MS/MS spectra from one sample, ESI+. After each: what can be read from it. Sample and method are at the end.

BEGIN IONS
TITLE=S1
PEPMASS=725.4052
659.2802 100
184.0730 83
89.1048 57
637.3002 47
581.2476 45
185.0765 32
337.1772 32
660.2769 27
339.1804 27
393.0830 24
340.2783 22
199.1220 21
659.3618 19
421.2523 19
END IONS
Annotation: No confident formula. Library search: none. It comes off at 8.6 min.

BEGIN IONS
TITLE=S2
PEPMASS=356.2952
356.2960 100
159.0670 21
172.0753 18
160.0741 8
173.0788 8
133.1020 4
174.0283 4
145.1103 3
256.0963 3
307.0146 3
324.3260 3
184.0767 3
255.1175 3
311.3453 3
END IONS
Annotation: Composition C24H38NO+; not identified further. It comes off at 8.7 min.

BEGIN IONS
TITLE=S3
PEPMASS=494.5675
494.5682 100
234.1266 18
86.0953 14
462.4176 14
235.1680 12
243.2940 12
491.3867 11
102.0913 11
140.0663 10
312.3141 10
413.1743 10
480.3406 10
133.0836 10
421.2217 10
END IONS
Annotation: Ion formula probably C34H72N+. This scan alone may not settle the call. It comes off at 8.7 min.

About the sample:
Source given for the study: Homo sapiens
MS platform: maXis
Preparation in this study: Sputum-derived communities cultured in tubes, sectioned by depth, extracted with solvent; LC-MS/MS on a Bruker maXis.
Sample: material: sputum culture section
Title: 3D WinCF Tubes
Keywords: cystic fibrosis
Accession: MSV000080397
